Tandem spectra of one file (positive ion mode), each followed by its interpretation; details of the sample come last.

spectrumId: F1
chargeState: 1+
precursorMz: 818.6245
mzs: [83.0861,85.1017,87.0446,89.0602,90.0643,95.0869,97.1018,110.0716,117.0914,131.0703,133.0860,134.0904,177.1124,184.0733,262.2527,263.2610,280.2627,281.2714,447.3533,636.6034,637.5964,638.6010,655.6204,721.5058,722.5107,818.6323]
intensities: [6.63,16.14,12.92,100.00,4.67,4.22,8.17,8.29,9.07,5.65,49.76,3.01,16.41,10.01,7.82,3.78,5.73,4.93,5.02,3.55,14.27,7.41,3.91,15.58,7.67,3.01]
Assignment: C41H88NO14+; most likely C41H84O14 as [M+NH4]+. No structure assigned. tR 5.9 min.
Ranked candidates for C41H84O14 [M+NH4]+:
  CCCCCCCCCCCCCCCOCCOCCOCCOCCOCCOCCOCCOCCOCCOCCOCCOCCOCCO, p=0.50
  not listed, p=0.50
Peak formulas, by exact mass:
  262.2527: C18H32N+
  184.0733: C9H12O4+•
  177.1124: C8H17O4+
  133.0860: C6H13O3+
  131.0703: C6H11O3+
  117.0914: C6H13O2+
  97.1018: C7H13+
  89.0602: C4H9O2+
  87.0446: C4H7O2+
  85.1017: C6H13+
  83.0861: C6H11+

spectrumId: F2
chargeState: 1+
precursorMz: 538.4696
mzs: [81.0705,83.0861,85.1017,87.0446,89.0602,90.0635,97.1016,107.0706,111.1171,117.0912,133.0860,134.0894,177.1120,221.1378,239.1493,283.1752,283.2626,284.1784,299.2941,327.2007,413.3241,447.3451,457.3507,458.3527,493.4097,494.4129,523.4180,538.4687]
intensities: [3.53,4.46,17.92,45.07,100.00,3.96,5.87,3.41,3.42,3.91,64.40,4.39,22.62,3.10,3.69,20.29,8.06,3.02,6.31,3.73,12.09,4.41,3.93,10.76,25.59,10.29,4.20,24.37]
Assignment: Tentative composition C29H64NO7+. This spectrum alone may not be enough to confirm it. tR 5.9 min.
Ranked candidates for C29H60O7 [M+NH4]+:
  CCCCCCCCCCCCCCOCC(C)OCC(C)OCC(C)OCCOCCOCCO, p=0.22
  not listed, p=0.78
Peak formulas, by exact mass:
  538.4687: precursor
  493.4097: C27H57O7+ loss of C2H7N
  283.1752: C12H27O7+
  97.1016: C7H13+
  87.0446: C4H7O2+
  85.1017: C6H13+
  83.0861: C6H11+

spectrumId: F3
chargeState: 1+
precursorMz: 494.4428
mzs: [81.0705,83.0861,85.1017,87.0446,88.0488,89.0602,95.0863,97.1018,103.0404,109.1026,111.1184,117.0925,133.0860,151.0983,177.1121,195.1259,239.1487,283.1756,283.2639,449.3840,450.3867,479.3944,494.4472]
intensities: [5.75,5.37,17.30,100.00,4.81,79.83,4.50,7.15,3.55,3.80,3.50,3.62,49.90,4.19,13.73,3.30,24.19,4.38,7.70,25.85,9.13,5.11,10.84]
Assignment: By mass alone: 133.0860 C6H13O3+, 97.1018 C7H13+, 89.0602 C4H9O2+, 87.0446 C4H7O2+, 85.1017 C6H13+, 83.0861 C6H11+, 81.0705 C6H9+. No confident formula. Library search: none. tR 5.9 min.

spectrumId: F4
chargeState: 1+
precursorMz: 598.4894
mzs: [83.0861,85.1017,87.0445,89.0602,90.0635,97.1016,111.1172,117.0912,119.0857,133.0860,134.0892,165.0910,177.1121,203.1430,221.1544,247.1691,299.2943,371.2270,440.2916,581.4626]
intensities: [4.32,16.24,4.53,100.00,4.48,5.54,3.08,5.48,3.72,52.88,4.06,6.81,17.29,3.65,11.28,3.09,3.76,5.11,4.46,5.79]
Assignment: Tentatively CCCCCCCCCCCCCCCOCCOCCOCCOCCOCCOCCOCCOCCO or a related isomer (C31H64O9, [M+NH4]+). Likely class: Organooxygen compounds. tR 5.9 min.
Ranked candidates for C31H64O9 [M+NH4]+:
  CCCCCCCCCCCCCCCOCCOCCOCCOCCOCCOCCOCCOCCO, p=0.65
  not listed, p=0.35
Peak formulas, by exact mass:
  581.4626: C31H65O9+ loss of NH3
  371.2270: C16H35O9+
  221.1544: C14H21O2+
  165.0910: C10H13O2+
  117.0912: C6H13O2+
  97.1016: C7H13+
  87.0445: C4H7O2+
  85.1017: C6H13+
  83.0861: C6H11+

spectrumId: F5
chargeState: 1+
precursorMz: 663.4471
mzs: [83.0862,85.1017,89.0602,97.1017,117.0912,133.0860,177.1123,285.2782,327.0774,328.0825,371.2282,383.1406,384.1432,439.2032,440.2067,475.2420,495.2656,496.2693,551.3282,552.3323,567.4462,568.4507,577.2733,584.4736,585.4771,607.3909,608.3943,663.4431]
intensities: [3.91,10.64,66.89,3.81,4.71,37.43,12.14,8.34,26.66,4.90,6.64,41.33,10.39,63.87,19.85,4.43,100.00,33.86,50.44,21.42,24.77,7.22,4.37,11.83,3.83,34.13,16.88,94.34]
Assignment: Tentative composition C33H68KO10+. Another ion of the same compound would help confirm this. tR 5.9 min.

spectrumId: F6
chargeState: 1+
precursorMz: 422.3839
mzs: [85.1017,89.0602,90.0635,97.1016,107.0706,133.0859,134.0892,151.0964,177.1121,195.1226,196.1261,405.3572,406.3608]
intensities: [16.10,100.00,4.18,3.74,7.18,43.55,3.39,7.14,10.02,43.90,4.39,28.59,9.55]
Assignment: Tentatively 2-[2-[2-(2-pentadecoxyethoxy)ethoxy]ethoxy]ethanol, CCCCCCCCCCCCCCCOCCOCCOCCOCCO or a related isomer (C23H48O5, [M+NH4]+). Likely class: Organooxygen compounds. tR 5.9 min.
Ranked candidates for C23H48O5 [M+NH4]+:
  2-[2-[2-(2-pentadecoxyethoxy)ethoxy]ethoxy]ethanol, CCCCCCCCCCCCCCCOCCOCCOCCOCCO, p=0.53
  not listed, p=0.47
Peak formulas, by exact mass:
  405.3572: C23H49O5+ loss of NH3
  195.1226: C8H19O5+
  151.0964: C6H15O4+
  107.0706: C4H11O3+
  85.1017: C6H13+

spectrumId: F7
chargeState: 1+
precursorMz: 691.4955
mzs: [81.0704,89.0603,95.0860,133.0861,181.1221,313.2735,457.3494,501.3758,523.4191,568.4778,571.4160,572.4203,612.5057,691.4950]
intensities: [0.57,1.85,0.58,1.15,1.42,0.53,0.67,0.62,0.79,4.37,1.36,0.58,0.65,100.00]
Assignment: Ion formula C35H72NaO11+; adduct and structure open. Another ion of the same compound would help confirm this. tR 5.9 min.

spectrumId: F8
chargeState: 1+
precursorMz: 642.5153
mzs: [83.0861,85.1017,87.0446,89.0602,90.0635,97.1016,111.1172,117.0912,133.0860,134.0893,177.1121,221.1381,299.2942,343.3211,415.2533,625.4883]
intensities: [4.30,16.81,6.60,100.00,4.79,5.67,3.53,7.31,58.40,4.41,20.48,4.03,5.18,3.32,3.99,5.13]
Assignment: Tentatively CCCCCCCCCCCCCCCOCCOCCOCCOCCOCCOCCOCCOCCOCCO or a related isomer (C33H68O10, [M+NH4]+). tR 5.9 min.
Ranked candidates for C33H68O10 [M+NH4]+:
  CCCCCCCCCCCCCCCOCCOCCOCCOCCOCCOCCOCCOCCOCCO, p=0.52
  not listed, p=0.48
Peak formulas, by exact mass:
  625.4883: C33H69O10+ loss of NH3
  299.2942: C19H39O2+
  221.1381: C10H21O5+
  177.1121: C8H17O4+
  133.0860: C6H13O3+
  117.0912: C6H13O2+
  97.1016: C7H13+
  89.0602: C4H9O2+
  87.0446: C4H7O2+
  85.1017: C6H13+
  83.0861: C6H11+

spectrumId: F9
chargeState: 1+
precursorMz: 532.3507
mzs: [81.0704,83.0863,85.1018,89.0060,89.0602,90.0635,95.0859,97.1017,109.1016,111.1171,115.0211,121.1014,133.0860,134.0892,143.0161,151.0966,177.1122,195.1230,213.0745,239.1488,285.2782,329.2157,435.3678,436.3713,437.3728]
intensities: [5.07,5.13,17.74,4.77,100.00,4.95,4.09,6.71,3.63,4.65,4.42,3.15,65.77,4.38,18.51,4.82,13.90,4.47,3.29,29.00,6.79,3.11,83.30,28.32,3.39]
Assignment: Tentatively CCCCCCCCCCCCCCOCCOCCOCCOCCOCCOS(=O)(=O)O or a related isomer (C24H50O9S, [M+NH4]+). tR 5.9 min.
Ranked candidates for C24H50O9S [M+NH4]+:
  CCCCCCCCCCCCCCOCCOCCOCCOCCOCCOS(=O)(=O)O, p=0.58
  not listed, p=0.42
Peak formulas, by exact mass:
  435.3678: C24H51O6+ loss of H3NO3S
  239.1488: C10H23O6+
  195.1230: C8H19O5+
  177.1122: C8H17O4+
  151.0966: C6H15O4+
  143.0161: C6H7O2S+
  133.0860: C6H13O3+
  115.0211: C5H7OS+
  111.1171: C8H15+
  97.1017: C7H13+
  95.0859: C7H11+
  89.0602: C4H9O2+
  89.0060: C3H5OS+
  85.1018: C6H13+
  83.0863: C6H11+
  81.0704: C6H9+

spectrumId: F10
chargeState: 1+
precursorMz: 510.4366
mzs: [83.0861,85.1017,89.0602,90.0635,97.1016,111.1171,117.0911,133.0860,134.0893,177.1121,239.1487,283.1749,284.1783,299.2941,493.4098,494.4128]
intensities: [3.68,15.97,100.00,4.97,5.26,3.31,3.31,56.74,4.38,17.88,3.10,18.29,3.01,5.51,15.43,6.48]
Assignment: Tentatively CCCCCCCCCCCCCCCOCCOCCOCCOCCOCCOCCO or a related isomer (C27H56O7, [M+NH4]+). tR 5.9 min.
Ranked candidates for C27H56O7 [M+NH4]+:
  CCCCCCCCCCCCCCCOCCOCCOCCOCCOCCOCCO, p=0.51
  not listed, p=0.49
Peak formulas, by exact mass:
  493.4098: C27H57O7+ loss of NH3
  283.1749: C12H27O7+
  97.1016: C7H13+
  85.1017: C6H13+

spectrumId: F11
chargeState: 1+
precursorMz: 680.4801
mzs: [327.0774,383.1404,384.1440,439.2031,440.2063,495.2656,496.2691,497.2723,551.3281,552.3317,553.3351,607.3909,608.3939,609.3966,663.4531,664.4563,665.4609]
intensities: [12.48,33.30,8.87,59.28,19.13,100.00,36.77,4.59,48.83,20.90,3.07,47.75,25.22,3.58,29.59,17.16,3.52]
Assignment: [M+NH4]+ of C42H63O4P, probably Tris(2,4-di-tert-butylphenyl)phosphate, CC(C)(C)c1ccc(OP(=O)(Oc2ccc(C(C)(C)C)cc2C(C)(C)C)Oc2ccc(C(C)(C)C)cc2C(C)(C)C)c(C(C)(C)C)c1. Likely class: Organic phosphoric acids and derivatives. tR 5.9 min.
Ranked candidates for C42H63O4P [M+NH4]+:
  Tris(2,4-di-tert-butylphenyl)phosphate, CC(C)(C)c1ccc(OP(=O)(Oc2ccc(C(C)(C)C)cc2C(C)(C)C)Oc2ccc(C(C)(C)C)cc2C(C)(C)C)c(C(C)(C)C)c1, p=0.86
  not listed, p=0.14
Peak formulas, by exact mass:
  663.4531: C42H64O4P+ loss of NH3
  607.3909: C38H56O4P+ loss of C4H11N
  551.3281: C34H48O4P+
  495.2656: C30H40O4P+
  439.2031: C26H32O4P+
  383.1404: C22H24O4P+

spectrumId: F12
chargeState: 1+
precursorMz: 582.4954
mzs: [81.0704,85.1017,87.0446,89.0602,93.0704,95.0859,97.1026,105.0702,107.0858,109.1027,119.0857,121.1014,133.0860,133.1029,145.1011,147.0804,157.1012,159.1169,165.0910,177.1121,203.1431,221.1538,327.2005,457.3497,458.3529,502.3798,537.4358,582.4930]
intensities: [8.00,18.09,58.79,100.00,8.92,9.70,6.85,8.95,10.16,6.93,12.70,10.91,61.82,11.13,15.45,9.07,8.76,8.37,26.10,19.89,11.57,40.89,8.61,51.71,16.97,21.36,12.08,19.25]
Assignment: C31H68NO8+; most likely C31H64O8 as [M+NH4]+. No structure assigned. This scan alone may not settle the call. tR 5.9 min.
Ranked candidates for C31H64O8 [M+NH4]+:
  CCCCCCCCCCCCCCCCCOCCOCCOCCOCCOCCOCCOCCO, p=0.33
  not listed, p=0.67
Peak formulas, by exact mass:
  582.4930: precursor
  537.4358: C29H61O8+ loss of C2H7N
  221.1538: C14H21O2+
  203.1431: C14H19O+
  165.0910: C10H13O2+
  159.1169: C12H15+
  157.1012: C12H13+
  147.0804: C10H11O+
  145.1011: C11H13+
  121.1014: C9H13+
  119.0857: C9H11+
  107.0858: C8H11+
  105.0702: C8H9+
  95.0859: C7H11+
  93.0704: C7H9+
  87.0446: C4H7O2+
  85.1017: C6H13+
  81.0704: C6H9+

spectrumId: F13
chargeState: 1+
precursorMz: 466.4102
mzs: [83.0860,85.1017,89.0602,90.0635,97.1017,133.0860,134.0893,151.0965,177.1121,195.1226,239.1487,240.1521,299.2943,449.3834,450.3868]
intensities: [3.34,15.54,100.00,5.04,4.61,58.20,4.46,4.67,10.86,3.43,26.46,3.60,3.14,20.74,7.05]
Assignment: Tentatively CCCCCCCCCCCCCCCOCCOCCOCCOCCOCCO or a related isomer (C25H52O6, [M+NH4]+). tR 5.9 min.
Ranked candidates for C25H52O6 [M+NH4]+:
  CCCCCCCCCCCCCCCOCCOCCOCCOCCOCCO, p=0.54
  not listed, p=0.46
Peak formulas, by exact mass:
  449.3834: C25H53O6+ loss of NH3
  239.1487: C10H23O6+
  151.0965: C6H15O4+
  97.1017: C7H13+
  85.1017: C6H13+

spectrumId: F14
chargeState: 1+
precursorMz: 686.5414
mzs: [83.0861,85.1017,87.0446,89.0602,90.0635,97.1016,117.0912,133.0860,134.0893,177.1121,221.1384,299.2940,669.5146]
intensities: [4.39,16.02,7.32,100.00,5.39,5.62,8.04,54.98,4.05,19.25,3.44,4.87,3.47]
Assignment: Tentatively CCCCCCCCCCCCCCCOCCOCCOCCOCCOCCOCCOCCOCCOCCOCCO or a related isomer (C35H72O11, [M+NH4]+). Likely class: Organooxygen compounds. tR 5.9 min.
Ranked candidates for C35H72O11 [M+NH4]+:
  CCCCCCCCCCCCCCCOCCOCCOCCOCCOCCOCCOCCOCCOCCOCCO, p=0.40
  not listed, p=0.60
Peak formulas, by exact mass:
  299.2940: C19H39O2+
  177.1121: C8H17O4+
  133.0860: C6H13O3+
  117.0912: C6H13O2+
  97.1016: C7H13+
  89.0602: C4H9O2+
  87.0446: C4H7O2+
  85.1017: C6H13+
  83.0861: C6H11+

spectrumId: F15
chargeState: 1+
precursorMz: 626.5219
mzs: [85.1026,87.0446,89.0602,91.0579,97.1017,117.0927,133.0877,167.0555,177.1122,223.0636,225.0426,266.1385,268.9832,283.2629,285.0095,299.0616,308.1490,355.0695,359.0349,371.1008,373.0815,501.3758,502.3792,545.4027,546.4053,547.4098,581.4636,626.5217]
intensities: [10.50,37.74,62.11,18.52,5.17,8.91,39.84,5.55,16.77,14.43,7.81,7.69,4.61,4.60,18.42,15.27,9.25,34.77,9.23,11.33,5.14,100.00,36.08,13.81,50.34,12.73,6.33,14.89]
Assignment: Ion formula C33H72NO9+; adduct and structure open. This scan alone may not settle the call. Some main peaks are unassigned, so the spectrum may be mixed. tR 5.9 min.

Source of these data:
Source: Zea mays
Instrument: Q-Exactive
Sample: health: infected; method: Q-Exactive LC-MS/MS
Title: 3D-Maize I
Accession: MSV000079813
